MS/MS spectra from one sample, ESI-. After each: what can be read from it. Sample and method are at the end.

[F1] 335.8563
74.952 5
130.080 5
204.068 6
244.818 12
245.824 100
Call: Likely inorganic or metal-containing ion. Retention time: 21.1 min. Collision energy 21.5.

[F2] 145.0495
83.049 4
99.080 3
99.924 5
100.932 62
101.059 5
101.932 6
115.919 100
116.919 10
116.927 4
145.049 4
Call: Likely inorganic or metal-containing ion. The spectrum may be mixed. Retention time: 21.1 min. Collision energy 21.5.

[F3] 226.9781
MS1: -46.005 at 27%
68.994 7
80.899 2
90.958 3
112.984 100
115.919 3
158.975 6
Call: Likely inorganic or metal-containing ion. This scan alone may not settle the call. Retention time: 21.1 min. Collision energy 21.5.

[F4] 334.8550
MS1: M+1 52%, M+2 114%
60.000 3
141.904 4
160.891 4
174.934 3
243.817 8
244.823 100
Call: Likely inorganic or metal-containing ion. Retention time: 21.2 min. Collision energy 21.5.

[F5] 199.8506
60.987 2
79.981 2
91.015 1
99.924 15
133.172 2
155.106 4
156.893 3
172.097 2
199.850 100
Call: Likely inorganic or metal-containing ion. Retention time: 21.2 min. Collision energy 21.5.

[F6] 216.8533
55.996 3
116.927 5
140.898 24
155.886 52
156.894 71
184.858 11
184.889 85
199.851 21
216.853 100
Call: Likely inorganic or metal-containing ion. The spectrum may be mixed. Retention time: 21.2 min. Collision energy 21.5.

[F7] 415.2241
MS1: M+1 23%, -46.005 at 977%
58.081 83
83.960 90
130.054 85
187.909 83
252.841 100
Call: Tentative composition C23H31N2O5-. Much of the strong signal is not assigned to this ion. Retention time: 21.2 min. Collision energy 21.5.

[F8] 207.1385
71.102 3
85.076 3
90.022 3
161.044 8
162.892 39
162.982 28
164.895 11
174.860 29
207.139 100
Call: Likely inorganic or metal-containing ion. The spectrum may be mixed. Retention time: 21.2 min. Collision energy 21.5.

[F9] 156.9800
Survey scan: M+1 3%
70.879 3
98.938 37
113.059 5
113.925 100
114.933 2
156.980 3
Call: Likely inorganic or metal-containing ion. Retention time: 21.2 min. Collision energy 21.5.

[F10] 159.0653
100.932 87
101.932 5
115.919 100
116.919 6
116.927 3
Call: Likely inorganic or metal-containing ion. The spectrum may be mixed. Retention time: 21.2 min. Collision energy 21.5.

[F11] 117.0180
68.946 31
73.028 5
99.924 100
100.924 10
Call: Likely inorganic or metal-containing ion. The spectrum may be mixed. Retention time: 21.2 min. Collision energy 21.5.

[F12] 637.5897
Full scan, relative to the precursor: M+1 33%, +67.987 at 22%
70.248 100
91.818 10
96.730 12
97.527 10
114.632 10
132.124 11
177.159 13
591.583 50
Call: Ion formula C39H77N2O4-; adduct and structure open. Much of the strong signal is not assigned to this ion. Retention time: 21.2 min. Collision energy 21.5.

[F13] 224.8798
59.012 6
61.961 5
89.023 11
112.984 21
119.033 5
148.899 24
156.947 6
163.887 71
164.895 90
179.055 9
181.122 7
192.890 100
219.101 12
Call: Likely inorganic or metal-containing ion. Retention time: 21.2 min. Collision energy 21.5.

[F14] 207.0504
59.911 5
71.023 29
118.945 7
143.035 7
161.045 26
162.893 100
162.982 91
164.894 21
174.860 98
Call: Likely inorganic or metal-containing ion. The spectrum may be mixed. Retention time: 21.2 min. Collision energy 21.5.

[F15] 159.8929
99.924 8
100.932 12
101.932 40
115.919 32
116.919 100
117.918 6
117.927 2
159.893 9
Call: Likely inorganic or metal-containing ion. The spectrum may be mixed. Retention time: 21.2 min. Collision energy 21.5.

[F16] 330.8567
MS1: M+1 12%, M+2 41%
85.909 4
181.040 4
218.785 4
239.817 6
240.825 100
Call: Likely inorganic or metal-containing ion. Retention time: 21.2 min. Collision energy 21.5.

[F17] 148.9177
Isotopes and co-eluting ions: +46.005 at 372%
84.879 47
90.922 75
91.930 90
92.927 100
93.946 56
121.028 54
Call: Likely inorganic or metal-containing ion. Retention time: 21.2 min. Collision energy 21.5.

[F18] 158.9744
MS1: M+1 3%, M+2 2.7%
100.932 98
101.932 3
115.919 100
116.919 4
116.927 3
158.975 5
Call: Likely inorganic or metal-containing ion. Retention time: 21.2 min. Collision energy 21.5.

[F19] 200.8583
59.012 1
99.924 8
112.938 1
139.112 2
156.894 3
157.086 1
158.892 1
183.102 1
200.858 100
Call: Likely inorganic or metal-containing ion. Retention time: 21.2 min. Collision energy 21.5.

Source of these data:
Organism or sample type: Solanum lycopersicum
Mass spectrometer: Thermo Q Exactive Plus Orbitrap
Method: C30 reversed phase, negative mode
Material: roots
Strain: Moneymaker
Extract: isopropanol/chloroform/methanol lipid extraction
Treatment: control (no waterlogging)
Run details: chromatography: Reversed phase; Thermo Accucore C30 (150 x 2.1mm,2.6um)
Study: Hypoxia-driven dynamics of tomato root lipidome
